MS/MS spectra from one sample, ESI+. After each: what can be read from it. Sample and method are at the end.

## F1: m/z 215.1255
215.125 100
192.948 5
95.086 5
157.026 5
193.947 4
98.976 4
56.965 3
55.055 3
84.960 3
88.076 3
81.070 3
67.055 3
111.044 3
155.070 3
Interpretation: Best ion formula, uncertain: C9H20NaO4+. The call may need more than this one scan. RT = 133 s

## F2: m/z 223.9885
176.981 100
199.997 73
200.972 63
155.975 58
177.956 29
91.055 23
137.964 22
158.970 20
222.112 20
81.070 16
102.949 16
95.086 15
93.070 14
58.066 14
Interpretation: Likely iron adduct ion: FeC8H7N3Na+. This scan alone may not settle the call. Estimated probability 0.92. RT = 135 s

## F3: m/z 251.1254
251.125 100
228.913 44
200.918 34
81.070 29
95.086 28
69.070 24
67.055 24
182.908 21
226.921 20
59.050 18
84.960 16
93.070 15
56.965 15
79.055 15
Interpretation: C12H20NaO4+; most likely C12H20O4 as [M+Na]+. No structure assigned. This scan alone may not settle the call. Estimated probability 0.73. RT = 135 s.
Peak assignments: 59.050 = C3H7O+ | 67.055 = C5H7+ | 69.070 = C5H9+ | 79.055 = C6H7+ | 81.070 = C6H9+ | 93.070 = C7H9+ | 95.086 = C7H11+ | 251.125 = C12H20NaO4+ (precursor)

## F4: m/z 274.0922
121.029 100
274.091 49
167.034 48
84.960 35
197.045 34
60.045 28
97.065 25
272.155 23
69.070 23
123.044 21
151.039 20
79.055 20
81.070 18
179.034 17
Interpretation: Tentatively 5-N-Acetyl-2-deoxy-2,3-didehydro-neuraminic acid, CC(=O)NC1C(O)C=C(C(=O)O)OC1C(O)C(O)CO or a related isomer (C11H17NO8, [M+H-H2O]+). Estimated probability 0.51. RT = 136 s.
Peak assignments: 60.045 = C2H6NO+ | 69.070 = C5H9+ | 79.055 = C6H7+ | 81.070 = C6H9+ | 97.065 = C6H9O+ | 121.029 = C7H5O2+ | 123.044 = C7H7O2+ | 151.039 = C8H7O3+ | 167.034 = C8H7O4+ | 179.034 = C9H7O4+ loss of C2H9NO3 | 197.045 = C9H9O5+ loss of C2H7NO2 | 274.091 = C11H16NO7+ (precursor)
Chance of each structure: 41% 5-N-Acetyl-2-deoxy-2,3-didehydro-neuraminic acid, CC(=O)NC1C(O)C=C(C(=O)O)OC1C(O)C(O)CO as [M+H-H2O]+ | 24% N-acetylneuraminate, CC(=O)NC1C(O)CC(O)(C(=O)O)OC1C(O)C(O)CO as [M+H-2H2O]+ | 7% CC(=O)NC1C2CC(O)(OC1C(O)C(O)CO)C(=O)O2 as [M+H-H2O]+ | 28% something else

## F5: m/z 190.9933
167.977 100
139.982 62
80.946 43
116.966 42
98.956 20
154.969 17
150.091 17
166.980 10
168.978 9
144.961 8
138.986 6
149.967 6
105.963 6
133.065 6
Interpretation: Reads as inorganic or metal-containing ion. Estimated probability 0.80. RT = 134 s

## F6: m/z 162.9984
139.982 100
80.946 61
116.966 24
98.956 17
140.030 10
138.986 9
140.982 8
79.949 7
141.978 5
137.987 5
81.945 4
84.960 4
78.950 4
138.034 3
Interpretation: Reads as inorganic or metal-containing ion. This scan alone may not settle the call. Estimated probability 0.78. RT = 136 s

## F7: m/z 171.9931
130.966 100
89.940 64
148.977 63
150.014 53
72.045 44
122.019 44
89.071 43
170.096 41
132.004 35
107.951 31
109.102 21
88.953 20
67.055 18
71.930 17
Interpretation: Reads as inorganic or metal-containing ion. This scan alone may not settle the call. Estimated probability 0.78. RT = 133 s

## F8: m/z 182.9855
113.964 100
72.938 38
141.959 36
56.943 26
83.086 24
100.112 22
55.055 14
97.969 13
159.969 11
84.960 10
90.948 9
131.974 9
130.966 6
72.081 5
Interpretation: Reads as inorganic or metal-containing ion. Estimated probability 0.80. RT = 137 s

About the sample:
Source: Mus musculus
Mass spectrometer: Q Exactive
Extract: methanol-water (1:1)
Material: heart slices
Latitude and longitude as deposited: 35.19 N, 97.44 W
Method: C8 column, positive mode, Q Exactive
Project: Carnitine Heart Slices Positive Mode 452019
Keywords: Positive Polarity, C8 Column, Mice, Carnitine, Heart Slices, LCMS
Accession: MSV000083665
